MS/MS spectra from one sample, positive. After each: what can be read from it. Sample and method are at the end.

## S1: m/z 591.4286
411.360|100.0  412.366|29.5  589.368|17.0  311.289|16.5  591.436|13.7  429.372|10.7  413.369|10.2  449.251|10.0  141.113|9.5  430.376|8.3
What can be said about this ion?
Losses from the precursor: C6H10O5 to 429.372, C6H12O6 to 411.360. Ion C35H59O7+, likely [M+H]+ of C35H58O7; structure open. This scan alone may not settle the call. Eluted at 7.3 min.
Structure candidates for C35H58O7 [M+H]+, most likely first: 33% CCC(CCC(C)C1CCC2C3C(=O)C=C4CC(OC5OC(CO)C(O)C(O)C5O)CCC4(C)C3CCC12C)C(C)C; 67% none of these

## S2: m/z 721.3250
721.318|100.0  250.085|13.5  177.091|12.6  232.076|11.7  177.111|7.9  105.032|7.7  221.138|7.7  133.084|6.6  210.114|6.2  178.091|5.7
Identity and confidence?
Best ion formula, uncertain: C38H50NaO12+. This scan alone may not settle the call. Eluted at 7.3 min.

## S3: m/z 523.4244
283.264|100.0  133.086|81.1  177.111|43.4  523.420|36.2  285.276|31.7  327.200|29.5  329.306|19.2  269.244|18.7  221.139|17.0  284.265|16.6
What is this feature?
Ion C28H59O8+, likely [M+H]+ of C28H58O8; structure open. This scan alone may not settle the call. Eluted at 7.3 min.
Structure candidates for C28H58O8 [M+H]+, most likely first: 36% CCCCCCCCCCCCCCOCCOCCOCCOCCOCCOCCOCCO; 64% none of these

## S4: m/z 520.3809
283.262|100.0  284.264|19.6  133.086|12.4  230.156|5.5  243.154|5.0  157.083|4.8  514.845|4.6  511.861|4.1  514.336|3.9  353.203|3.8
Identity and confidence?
Best ion formula, uncertain: C25H55NNaO8+. Another ion of the same compound would help confirm this. Eluted at 7.4 min.

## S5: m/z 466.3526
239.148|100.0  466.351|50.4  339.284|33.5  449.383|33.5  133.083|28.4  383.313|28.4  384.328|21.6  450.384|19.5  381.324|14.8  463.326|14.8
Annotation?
Best ion formula, uncertain: C25H49NNaO5+. Another ion of the same compound would help confirm this. Eluted at 7.7 min.

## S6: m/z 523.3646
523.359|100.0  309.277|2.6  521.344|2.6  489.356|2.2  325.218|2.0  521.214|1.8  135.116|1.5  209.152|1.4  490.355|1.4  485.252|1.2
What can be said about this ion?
Best ion formula, uncertain: C28H52NaO7+. Another ion of the same compound would help confirm this. Eluted at 7.8 min.

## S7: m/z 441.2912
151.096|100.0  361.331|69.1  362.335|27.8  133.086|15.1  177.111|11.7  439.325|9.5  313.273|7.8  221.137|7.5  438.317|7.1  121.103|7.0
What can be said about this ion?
Losses from the precursor: SO3 to 361.331. Ion C21H45O7S+, likely [M+H]+ of C21H44O7S; structure open. This scan alone may not settle the call. Eluted at 7.8 min.
Structure candidates for C21H44O7S [M+H]+, most likely first: 44% 2-[2-(2-pentadecoxyethoxy)ethoxy]ethyl hydrogen sulfate, CCCCCCCCCCCCCCCOCCOCCOCCOS(=O)(=O)O; 56% none of these

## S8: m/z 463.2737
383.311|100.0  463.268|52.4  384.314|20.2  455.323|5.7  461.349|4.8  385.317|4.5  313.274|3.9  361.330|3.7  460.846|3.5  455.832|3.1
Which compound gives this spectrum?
Tentatively 2-[2-(2-pentadecoxyethoxy)ethoxy]ethyl hydrogen sulfate, CCCCCCCCCCCCCCCOCCOCCOCCOS(=O)(=O)O or a related isomer (C21H44O7S, [M+Na]+). Eluted at 7.8 min.
Structure candidates for C21H44O7S [M+Na]+, most likely first: 67% 2-[2-(2-pentadecoxyethoxy)ethoxy]ethyl hydrogen sulfate, CCCCCCCCCCCCCCCOCCOCCOCCOS(=O)(=O)O; 33% none of these

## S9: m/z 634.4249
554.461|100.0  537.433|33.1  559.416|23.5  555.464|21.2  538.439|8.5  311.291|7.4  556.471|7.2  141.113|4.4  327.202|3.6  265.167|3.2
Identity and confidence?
Main product ions: 537.433 C29H61O8+, 311.291 C20H39O2+. Ion C29H64NO11S+, likely [M+NH4]+ of C29H60O11S; structure open. Eluted at 8.2 min.

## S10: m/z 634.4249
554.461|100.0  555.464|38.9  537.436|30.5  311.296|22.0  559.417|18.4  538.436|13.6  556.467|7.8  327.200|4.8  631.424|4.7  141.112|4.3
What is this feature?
Best ion formula, uncertain: C29H64NO11S+. This scan alone may not settle the call. Eluted at 8.2 min.

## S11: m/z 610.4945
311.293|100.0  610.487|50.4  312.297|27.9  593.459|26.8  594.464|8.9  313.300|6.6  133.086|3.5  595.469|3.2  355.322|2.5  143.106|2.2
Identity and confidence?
Peaks explained: 593.459 C32H65O9+, 311.293 C20H39O2+. Tentatively CCCCCCCCCCCCCCCCCC(=O)OCCOCCOCCOCCOCCOCCOCCO or a related isomer (C32H64O9, [M+NH4]+). Eluted at 8.2 min.
Structure candidates for C32H64O9 [M+NH4]+, most likely first: 57% CCCCCCCCCCCCCCCCCC(=O)OCCOCCOCCOCCOCCOCCOCCO; 43% none of these

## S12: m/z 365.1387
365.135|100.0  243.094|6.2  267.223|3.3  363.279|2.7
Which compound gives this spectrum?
Best ion formula, uncertain: C20H22NaO5+. Another ion of the same compound would help confirm this. Eluted at 8.4 min.

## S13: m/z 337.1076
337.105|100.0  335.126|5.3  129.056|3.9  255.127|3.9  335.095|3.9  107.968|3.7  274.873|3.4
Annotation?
Best ion formula, uncertain: C18H18NaO5+. Another ion of the same compound would help confirm this. Eluted at 8.6 min.

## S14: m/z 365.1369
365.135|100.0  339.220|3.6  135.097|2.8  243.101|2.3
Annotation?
Best ion formula, uncertain: C20H22NaO5+. This scan alone may not settle the call. Eluted at 8.8 min.

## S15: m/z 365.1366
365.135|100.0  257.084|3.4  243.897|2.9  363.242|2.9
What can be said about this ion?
Ion formula C20H22NaO5+; adduct and structure open. Another ion of the same compound would help confirm this. Eluted at 9.2 min.

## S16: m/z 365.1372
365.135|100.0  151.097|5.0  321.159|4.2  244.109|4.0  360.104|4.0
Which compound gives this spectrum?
Tentatively Di(propylene glycol) dibenzoate, CC(COCC(C)OC(=O)c1ccccc1)OC(=O)c1ccccc1 (C20H22O5, [M+Na]+). Likely class: Benzene and substituted derivatives. Another ion of the same compound would help confirm this. Eluted at 9.7 min.

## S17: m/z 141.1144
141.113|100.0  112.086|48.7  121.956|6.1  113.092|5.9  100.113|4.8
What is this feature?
Ion C6H13N4+, likely [M+H]+ of C6H12N4; structure open. This scan alone may not settle the call. Eluted at 9.8 min.
Structure candidates for C6H12N4 [M+H]+, most likely first: 25% Methenamine, C1N2CN3CN1CN(C2)C3; 75% none of these

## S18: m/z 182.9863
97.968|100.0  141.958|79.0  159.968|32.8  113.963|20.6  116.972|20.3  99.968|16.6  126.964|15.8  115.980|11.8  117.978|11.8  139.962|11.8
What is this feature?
Reads as inorganic or metal-containing ion. This scan alone may not settle the call. Eluted at 9.9 min.

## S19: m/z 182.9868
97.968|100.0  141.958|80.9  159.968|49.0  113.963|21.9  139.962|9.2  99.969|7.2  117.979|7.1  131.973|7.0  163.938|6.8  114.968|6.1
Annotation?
Reads as inorganic or metal-containing ion. Eluted at 10.0 min.

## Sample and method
Source: Homo sapiens
Acquired on: maXis
Material: skin swab
Data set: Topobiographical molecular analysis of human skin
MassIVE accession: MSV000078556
